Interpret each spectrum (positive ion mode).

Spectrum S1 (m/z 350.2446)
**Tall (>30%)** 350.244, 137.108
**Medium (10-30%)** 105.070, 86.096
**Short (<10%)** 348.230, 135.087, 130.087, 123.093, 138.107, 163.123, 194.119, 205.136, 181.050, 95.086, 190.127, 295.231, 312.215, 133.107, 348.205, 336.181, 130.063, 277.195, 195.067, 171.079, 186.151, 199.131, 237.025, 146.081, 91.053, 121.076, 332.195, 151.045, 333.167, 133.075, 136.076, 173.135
Low-mass fragments fit 163.123 C10H15N2+, 146.081 C6H12NO3+, 137.108 C8H13N2+, 136.076 C8H10NO+, 130.087 C6H12NO2+, 121.076 C7H9N2+, 105.070 C8H9+, 95.086 C7H11+, 86.096 C5H12N+. Formula candidates: C19H32N3O3+ (53% of fragment height). Retention 3.0 min.

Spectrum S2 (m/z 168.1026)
**Tall (>30%)** 168.103 [precursor], 150.093 [C9H12NO+ (H2O lost)]
**Medium (10-30%)** 82.066 [C5H8N+ (C4H6O2 lost)]
**Short (<10%)** 87.044 [C4H7O2+ (C5H7N lost)], 84.959, 132.085, 123.088, 108.081 [C7H10N+ (C2H4O2 lost)], 93.057, 145.074, 151.095, 77.015, 91.052, 100.076 [C5H10NO+ (C4H4O lost)], 137.038, 133.085, 122.097, 80.048, 141.082, 128.040
C9H14NO2+; most likely C9H13NO2 as [M+H]+. No structure assigned. This scan alone may not settle the call. (p = 0.75). Retention 3.1 min.

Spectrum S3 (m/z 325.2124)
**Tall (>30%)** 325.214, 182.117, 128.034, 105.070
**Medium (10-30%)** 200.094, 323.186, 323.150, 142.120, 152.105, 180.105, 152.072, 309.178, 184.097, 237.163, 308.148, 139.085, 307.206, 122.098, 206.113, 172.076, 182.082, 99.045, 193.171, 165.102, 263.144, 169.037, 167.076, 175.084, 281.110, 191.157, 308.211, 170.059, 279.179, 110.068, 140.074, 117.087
Low-mass fragments fit 128.034 C5H6NO3+, 105.070 C8H9+, 99.045 C5H7O2+. Retention 3.1 min.

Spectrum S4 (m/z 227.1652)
**Tall (>30%)** 209.153 [C13H21O2+ (H2O lost)], 109.101 [C8H13+], 127.113, 151.114, 227.163 [precursor]
**Medium (10-30%)** 167.143 [C11H19O+ (C2H4O2 lost)], 123.081 [C8H11O+], 99.080 [C6H11O+], 133.103, 149.135, 99.044 [C5H7O2+], 124.076, 149.059, 182.082, 105.070 [C8H9+], 95.084, 128.114, 127.073, 153.094, 191.149
**Short (<10%)** 173.136, 152.115, 123.116 [C9H15+], 139.114, 131.086 [C10H11+ (C3H12O3 lost)], 87.079, 171.097, 111.080, 91.055 [C7H7+], 121.103, 210.157, 135.084, 147.122, 160.075, 163.150, 137.097
C13H23O3+; most likely C13H22O3 as [M+H]+. No structure assigned. This scan alone may not settle the call. (p = 0.90). Retention 3.0 min.

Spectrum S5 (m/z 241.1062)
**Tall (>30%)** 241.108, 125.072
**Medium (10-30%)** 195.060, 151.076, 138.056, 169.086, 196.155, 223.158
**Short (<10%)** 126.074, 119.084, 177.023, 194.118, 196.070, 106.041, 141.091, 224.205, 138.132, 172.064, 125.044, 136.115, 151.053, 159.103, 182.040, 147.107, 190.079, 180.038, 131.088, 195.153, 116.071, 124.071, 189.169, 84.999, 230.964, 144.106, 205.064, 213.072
Low-mass fragments fit 141.091 C8H13O2+, 125.072 C6H9N2O+, 116.071 C5H10NO2+. Retention 3.1 min.

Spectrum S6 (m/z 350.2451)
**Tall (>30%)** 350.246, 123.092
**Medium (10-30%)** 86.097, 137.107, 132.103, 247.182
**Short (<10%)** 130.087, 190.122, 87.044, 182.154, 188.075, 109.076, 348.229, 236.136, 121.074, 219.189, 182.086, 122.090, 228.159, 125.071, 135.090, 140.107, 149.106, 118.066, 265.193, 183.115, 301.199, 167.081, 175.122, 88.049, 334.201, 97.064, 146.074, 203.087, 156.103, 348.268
Low-mass fragments fit 137.107 C8H13N2+, 130.087 C6H12NO2+, 123.092 C7H11N2+, 118.066 C8H8N+, 109.076 C6H9N2+, 87.044 C4H7O2+, 86.097 C5H12N+. Formula candidates: C19H32N3O3+ (76% of fragment height). Retention 3.0 min.

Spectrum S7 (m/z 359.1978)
**Tall (>30%)** 359.199 [precursor], 128.035 [C5H6NO3+], 357.253, 200.093 [C9H14NO4+]
**Medium (10-30%)** 315.210, 163.076 [C10H11O2+], 182.083, 341.188 [C20H25N2O3+ (H2O lost)], 184.097 [C9H14NO3+], 105.070 [C8H9+], 155.106, 167.072, 189.092 [C12H13O2+], 181.087 [C10H13O3+], 357.200, 176.107 [C11H14NO+]
**Short (<10%)** 138.093 [C8H12NO+], 315.121, 154.087 [C8H12NO2+], 178.124 [C11H16NO+], 342.187, 192.105, 285.112 [C17H17O4+ (C3H10N2 lost)], 105.034 [C7H5O+], 179.080, 186.124, 166.085, 158.090, 86.097 [C5H12N+], 151.077, 150.087, 188.109, 311.128, 340.213, 214.149, 169.095
C20H27N2O4+; most likely C20H26N2O4 as [M+H]+. No structure assigned. (p = 0.78). Retention 3.1 min.

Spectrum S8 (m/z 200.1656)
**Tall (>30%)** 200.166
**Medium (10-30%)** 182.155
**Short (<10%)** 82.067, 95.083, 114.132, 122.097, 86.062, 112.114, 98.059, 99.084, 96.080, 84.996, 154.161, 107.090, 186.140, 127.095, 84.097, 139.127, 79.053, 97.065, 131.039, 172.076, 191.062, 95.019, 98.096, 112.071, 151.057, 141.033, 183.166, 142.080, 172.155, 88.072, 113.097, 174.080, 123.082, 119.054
The ion is C11H22NO2+. Retention 3.2 min.

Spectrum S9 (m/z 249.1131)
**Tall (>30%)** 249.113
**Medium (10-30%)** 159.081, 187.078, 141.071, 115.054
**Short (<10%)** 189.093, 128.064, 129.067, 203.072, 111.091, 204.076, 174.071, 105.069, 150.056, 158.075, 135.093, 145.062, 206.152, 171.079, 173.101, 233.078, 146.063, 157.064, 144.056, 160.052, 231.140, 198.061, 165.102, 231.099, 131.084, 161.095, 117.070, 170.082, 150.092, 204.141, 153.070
The ion is C14H17O4+. Retention 3.0 min.

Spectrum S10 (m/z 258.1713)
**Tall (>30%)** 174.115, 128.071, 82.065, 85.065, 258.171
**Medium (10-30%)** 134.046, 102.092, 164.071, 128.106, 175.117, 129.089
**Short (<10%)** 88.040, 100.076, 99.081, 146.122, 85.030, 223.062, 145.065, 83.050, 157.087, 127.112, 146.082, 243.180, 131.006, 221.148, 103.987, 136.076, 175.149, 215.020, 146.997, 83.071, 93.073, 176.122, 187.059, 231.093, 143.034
Tentative composition C13H24NO4+. This scan alone may not settle the call. Retention 3.2 min.

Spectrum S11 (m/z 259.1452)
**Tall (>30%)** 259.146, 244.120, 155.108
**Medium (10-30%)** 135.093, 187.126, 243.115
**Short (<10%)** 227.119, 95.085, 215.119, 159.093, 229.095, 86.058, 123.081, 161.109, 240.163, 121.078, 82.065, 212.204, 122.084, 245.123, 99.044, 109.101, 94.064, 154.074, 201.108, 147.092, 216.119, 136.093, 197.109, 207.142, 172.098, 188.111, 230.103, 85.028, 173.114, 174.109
C15H19N2O2+; most likely C15H18N2O2 as [M+H]+. No structure assigned. Retention 3.2 min.

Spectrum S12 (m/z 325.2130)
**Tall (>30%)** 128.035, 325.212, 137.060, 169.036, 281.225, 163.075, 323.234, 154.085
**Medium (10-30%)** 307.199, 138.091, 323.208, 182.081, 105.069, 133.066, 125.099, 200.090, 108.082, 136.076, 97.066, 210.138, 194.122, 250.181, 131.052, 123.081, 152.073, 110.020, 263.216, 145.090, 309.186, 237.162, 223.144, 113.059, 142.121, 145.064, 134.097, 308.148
Tentative composition C17H29N2O4+. This scan alone may not settle the call. Retention 3.0 min.

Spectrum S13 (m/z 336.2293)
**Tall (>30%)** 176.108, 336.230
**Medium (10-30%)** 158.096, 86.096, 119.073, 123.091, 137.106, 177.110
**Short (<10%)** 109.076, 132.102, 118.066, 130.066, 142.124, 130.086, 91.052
Formula candidates: C18H30N3O3+ (79% of fragment height). Top candidate: [M+H]+ of C18H29N3O3. If C18H30N3O3+: assigned ions: 176.108 C11H14NO+, 158.096 C11H12N+, 132.102 C6H14NO2+, 123.091 C7H11N2+, 118.066 C8H8N+, 109.076 C6H9N2+, 86.096 C5H12N+. Retention 2.9 min.

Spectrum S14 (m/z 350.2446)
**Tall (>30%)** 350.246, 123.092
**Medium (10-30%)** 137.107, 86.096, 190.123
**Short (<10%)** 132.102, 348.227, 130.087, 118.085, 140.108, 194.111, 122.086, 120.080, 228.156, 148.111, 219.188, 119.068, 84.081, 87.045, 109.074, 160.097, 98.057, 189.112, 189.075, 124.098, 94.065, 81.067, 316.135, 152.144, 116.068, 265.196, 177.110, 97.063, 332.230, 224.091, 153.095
Formula candidates: C19H32N3O3+ (58% of fragment height). Top candidate: [M+H]+ of C19H31N3O3. If C19H32N3O3+: fragments: 190.123 C12H16NO+, 160.097 C7H14NO3+, 152.144 C10H18N+, 140.108 C8H14NO+, 137.107 C8H13N2+, 132.102 C6H14NO2+, 130.087 C6H12NO2+, 123.092 C7H11N2+, 94.065 C6H8N+, 86.096 C5H12N+, 84.081 C5H10N+. Retention 3.0 min.

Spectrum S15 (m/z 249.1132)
**Tall (>30%)** 249.113 [precursor], 165.139, 87.044 [C4H7O2+]
**Medium (10-30%)** 129.070 [C10H9+], 128.062 [C10H8+•], 109.076, 159.080 [C11H11O+ (C3H6O3 lost)], 115.054 [C9H7+], 187.076 [C12H11O2+ (C2H6O2 lost)], 203.072, 131.086 [C10H11+]
**Short (<10%)** 144.059, 141.070 [C11H9+], 204.079 [C12H12O3+•], 161.097 [C11H13O+ (C3H4O3 lost)], 189.096, 161.060 [C10H9O2+ (C4H8O2 lost)], 231.102 [C14H15O3+ (H2O lost)], 173.061 [C11H9O2+ (C3H8O2 lost)], 145.064, 116.061, 172.052 [C11H8O2+•], 175.076 [C11H11O2+ (C3H6O2 lost)], 170.074, 171.043 [C11H7O2+ (C3H10O2 lost)], 176.108, 199.075 [C13H11O2+ (CH6O2 lost)], 234.149, 205.084, 105.071 [C8H9+], 157.063, 185.059, 127.053, 171.082, 133.101 [C10H13+], 91.053 [C7H7+]
The ion is C14H17O4+. (p = 0.97). Retention 2.9 min.
Chance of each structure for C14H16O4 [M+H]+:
  COC(=O)C1(C)CCc2cc(OC)ccc2C1=O (0.08)
  COc1ccc(C(C)=O)c2c1C=CC(OC)C2O (0.03)
  not listed (0.89)

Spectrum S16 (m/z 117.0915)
**Tall (>30%)** 117.092 [precursor], 89.060 [C4H9O2+ (C2H4 lost)]
**Medium (10-30%)** 75.045 [C3H7O2+ (C3H6 lost)]
**Short (<10%)** 87.043, 83.929, 83.050 [C5H7O+ (CH6O lost)], 115.081, 81.070 [C6H9+ (2 H2O lost)], 87.006, 99.042, 99.080 [C6H11O+ (H2O lost)], 101.059 [C5H9O2+ (CH4 lost)]
C6H13O2+; most likely C6H12O2 as [M+H]+. No structure assigned. This scan alone may not settle the call. (p = 0.89). Retention 3.2 min.
Chance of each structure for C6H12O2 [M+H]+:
  2-Methylvaleric Acid, CCCC(C)C(=O)O (0.14)
  2-ethylbutyric acid, CCC(CC)C(=O)O (0.12)
  hexanoate, CCCCCC(=O)O (0.10)
  2,2-dimethylbutyric acid, CCC(C)(C)C(=O)O (0.09)
  Butyl acetate, CCCCOC(C)=O (0.08)
  not listed (0.47)

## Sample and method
Organism: Homo sapiens
Mass spectrometer: maXis
Preparation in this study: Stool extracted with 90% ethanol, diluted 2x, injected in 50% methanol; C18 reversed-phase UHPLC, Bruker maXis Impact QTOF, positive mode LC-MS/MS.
Extract: 90% ethanol
Treatment: antibiotic use: <1 month
Clinical group: rotavirus vaccine responder
Cesarean delivery: No
Material: stool
Dataset: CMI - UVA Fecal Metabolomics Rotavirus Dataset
